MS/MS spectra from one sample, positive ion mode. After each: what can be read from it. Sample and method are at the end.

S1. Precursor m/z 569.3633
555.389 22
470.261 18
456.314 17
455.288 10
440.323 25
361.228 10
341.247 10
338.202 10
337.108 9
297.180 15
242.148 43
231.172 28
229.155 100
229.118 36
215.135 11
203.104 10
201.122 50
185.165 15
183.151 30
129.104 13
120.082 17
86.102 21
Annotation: Best ion formula, uncertain: C27H49N6O7+. A better scan would help confirm this. Estimated probability 0.80. Elutes at 4.6 min.
Peaks: 470.261 C21H36N5O7+ loss of C6H13N; 456.314 C22H42N5O5+ loss of C5H7NO2; 440.323 C22H42N5O4+ loss of C5H7NO3; 361.228 C24H29N2O+; 338.202 C12H28N5O6+; 242.148 C11H20N3O3+; 229.155 C11H21N2O3+; 203.104 C9H11N6+; 201.122 C9H17N2O3+; 185.165 C10H21N2O+

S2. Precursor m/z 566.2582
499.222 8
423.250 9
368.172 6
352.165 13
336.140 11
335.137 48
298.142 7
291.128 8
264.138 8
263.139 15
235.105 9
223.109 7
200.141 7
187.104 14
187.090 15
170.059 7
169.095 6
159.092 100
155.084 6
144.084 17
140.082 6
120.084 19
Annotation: Best ion formula, uncertain: C29H36N5O7+. Estimated probability 0.58. Elutes at 4.2 min.
Peaks: 352.165 C20H22N3O3+; 335.137 C20H19N2O3+; 298.142 C18H20NO3+; 291.128 C10H19N4O6+; 264.138 C18H18NO+; 263.139 C14H19N2O3+; 223.109 C11H15N2O3+; 170.059 C11H8NO+; 159.092 C10H11N2+; 155.084 C12H11+; 140.082 C6H10N3O+
Possible structures for C29H35N5O7 [M+H]+ (probability): CC(C)C(NC(=O)C(Cc1c[nH]c2ccccc12)NC(=O)C(N)Cc1ccccc1)C(=O)NC(CC(=O)O)C(=O)O 19%; something else 81%

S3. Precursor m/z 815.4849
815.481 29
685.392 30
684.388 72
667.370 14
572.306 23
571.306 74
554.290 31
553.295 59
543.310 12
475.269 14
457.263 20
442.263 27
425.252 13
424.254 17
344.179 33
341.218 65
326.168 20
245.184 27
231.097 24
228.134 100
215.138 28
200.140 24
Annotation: Best ion formula, uncertain: C37H67N8O12+. Estimated probability 0.56. Elutes at 4.4 min.
Peaks: 815.481 C37H67N8O12+ (precursor); 228.134 C10H18N3O3+; 215.138 C10H19N2O3+

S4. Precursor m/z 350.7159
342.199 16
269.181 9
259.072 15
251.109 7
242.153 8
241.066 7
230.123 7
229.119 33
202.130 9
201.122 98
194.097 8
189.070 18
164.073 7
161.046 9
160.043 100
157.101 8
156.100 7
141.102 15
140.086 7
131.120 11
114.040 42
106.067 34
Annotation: Not annotated. Elutes at 4.4 min.

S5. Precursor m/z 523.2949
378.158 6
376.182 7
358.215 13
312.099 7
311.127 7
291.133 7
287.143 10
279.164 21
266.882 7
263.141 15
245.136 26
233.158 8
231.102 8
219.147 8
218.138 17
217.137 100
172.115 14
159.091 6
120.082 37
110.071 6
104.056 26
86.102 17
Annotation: Best ion formula, uncertain: C26H43N4O5S+. Estimated probability 0.57. Elutes at 4.5 min.
Peaks: 376.182 C23H26N3S+ loss of C3H17NO5; 312.099 C13H18N3O4S+; 291.133 C15H19N2O4+; 233.158 C12H25O2S+; 231.102 C14H15O3+; 219.147 C13H19N2O+; 217.137 C10H21N2OS+; 172.115 C9H18NS+; 159.091 C10H11N2+; 110.071 C5H8N3+

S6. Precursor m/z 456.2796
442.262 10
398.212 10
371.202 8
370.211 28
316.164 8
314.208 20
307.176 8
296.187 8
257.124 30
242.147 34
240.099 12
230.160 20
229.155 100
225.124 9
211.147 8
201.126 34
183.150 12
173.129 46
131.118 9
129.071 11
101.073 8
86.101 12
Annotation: Low-mass fragments fit 129.071 C10H9+. Elutes at 4.3 min.

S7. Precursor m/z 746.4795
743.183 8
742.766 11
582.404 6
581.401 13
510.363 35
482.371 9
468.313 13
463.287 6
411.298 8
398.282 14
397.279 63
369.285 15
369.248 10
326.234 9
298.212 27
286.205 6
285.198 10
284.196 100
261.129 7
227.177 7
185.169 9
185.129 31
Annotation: Ion C38H64N7O8+, likely [M+H]+ of C38H63N7O8; structure open. Estimated probability 0.88. Elutes at 4.7 min.
Peaks: 369.285 C19H37N4O3+; 298.212 C15H28N3O3+; 284.196 C14H26N3O3+; 227.177 C17H23+; 185.129 C9H17N2O2+

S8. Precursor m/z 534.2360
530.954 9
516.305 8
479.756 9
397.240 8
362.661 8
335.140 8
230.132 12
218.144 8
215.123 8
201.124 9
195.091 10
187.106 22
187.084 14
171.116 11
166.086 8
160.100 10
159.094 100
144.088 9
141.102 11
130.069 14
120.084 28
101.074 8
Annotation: Best ion formula, uncertain: C28H32N5O6+. A better scan would help confirm this. Much of the strong signal is not assigned to this ion. Elutes at 4.3 min.

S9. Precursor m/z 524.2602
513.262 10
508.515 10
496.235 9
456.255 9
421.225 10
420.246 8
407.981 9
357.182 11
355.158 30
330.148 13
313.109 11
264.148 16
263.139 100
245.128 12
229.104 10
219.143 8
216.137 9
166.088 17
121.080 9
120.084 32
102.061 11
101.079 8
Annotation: Best ion formula, uncertain: C30H38NO7+. A better scan would help confirm this. Elutes at 4.4 min.

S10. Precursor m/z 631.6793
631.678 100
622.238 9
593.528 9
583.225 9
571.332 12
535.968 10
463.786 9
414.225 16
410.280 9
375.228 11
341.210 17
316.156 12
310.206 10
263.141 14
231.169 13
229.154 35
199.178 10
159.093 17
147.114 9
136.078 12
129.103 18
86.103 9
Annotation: Low-mass fragments fit 129.103 C6H13N2O+. Elutes at 4.2 min.

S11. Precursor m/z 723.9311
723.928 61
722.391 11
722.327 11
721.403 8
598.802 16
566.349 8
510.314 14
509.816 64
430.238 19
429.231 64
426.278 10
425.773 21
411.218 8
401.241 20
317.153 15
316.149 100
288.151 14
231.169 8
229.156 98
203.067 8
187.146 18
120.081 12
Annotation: Low-mass fragments fit 120.081 C8H10N+. Elutes at 4.2 min.

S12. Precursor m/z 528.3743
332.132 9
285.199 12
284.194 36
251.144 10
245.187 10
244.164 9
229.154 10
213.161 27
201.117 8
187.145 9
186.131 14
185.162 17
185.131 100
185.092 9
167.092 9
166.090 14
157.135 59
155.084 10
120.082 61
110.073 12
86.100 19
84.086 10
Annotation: Best ion formula, uncertain: C26H50N5O6+. A better scan would help confirm this. Elutes at 4.2 min.

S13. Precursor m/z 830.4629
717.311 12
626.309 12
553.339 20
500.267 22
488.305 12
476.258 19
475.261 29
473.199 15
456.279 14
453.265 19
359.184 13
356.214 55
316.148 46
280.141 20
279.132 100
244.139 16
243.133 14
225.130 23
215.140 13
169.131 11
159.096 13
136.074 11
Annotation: Best ion formula, uncertain: C41H64N7O11+. Estimated probability 0.59. Elutes at 4.5 min.
Peaks: 279.132 C14H19N2O4+; 244.139 C9H18N5O3+

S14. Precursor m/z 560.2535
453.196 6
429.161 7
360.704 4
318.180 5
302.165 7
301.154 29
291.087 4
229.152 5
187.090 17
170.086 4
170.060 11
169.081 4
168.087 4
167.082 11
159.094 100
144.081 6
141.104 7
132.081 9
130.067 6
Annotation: Best ion formula, uncertain: C27H38N5O6S+. A better scan would help confirm this. Estimated probability 0.61. Elutes at 4.5 min.
Peaks: 453.196 C24H29N4O3S+ loss of C3H9NO3; 318.180 C17H24N3O3+; 187.090 C8H15N2OS+; 169.081 C4H13N2O5+; 167.082 C8H11N2O2+; 159.094 C7H15N2S+; 144.081 C10H10N+; 132.081 C9H10N+; 130.067 C6H12NS+

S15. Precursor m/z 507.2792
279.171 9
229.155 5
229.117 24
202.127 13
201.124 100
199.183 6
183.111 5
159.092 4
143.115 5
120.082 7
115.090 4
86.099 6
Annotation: Ion C25H39N4O7+, likely [M+H]+ of C25H38N4O7; structure open. Estimated probability 0.80. Elutes at 4.2 min.
Peaks: 279.171 C15H23N2O3+; 229.155 C11H21N2O3+; 229.117 C10H17N2O4+; 201.124 C9H17N2O3+; 183.111 C9H15N2O2+; 159.092 C10H11N2+; 120.082 C8H10N+
Possible structures for C25H38N4O7 [M+H]+ (probability): CC(C)CC(NC(=O)C(NC(=O)C(N)CCC(=O)O)C(C)C)C(=O)NC(Cc1ccccc1)C(=O)O 21%; CCC(C)C(NC(=O)C(NC(=O)C(N)CCC(=O)O)C(C)C)C(=O)NC(Cc1ccccc1)C(=O)O (in silico) 3%; something else 76%

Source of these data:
Organism or sample type: Homo sapiens
MS platform: maXis
Study design: Longitudinal sputum samples from six adults with cystic fibrosis were collected over about a year through stable periods, exacerbations and antibiotic treatment. The study examines how the microbiome and metabolome change over time and across disease states.
Clinical group: cystic fibrosis
Method: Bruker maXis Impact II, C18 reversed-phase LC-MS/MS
Material: sputum
Extract: ethyl acetate and methanol
Dataset: Longitudinal CF Sputum Samples
Tags: Cystic Fibrosis
Accession: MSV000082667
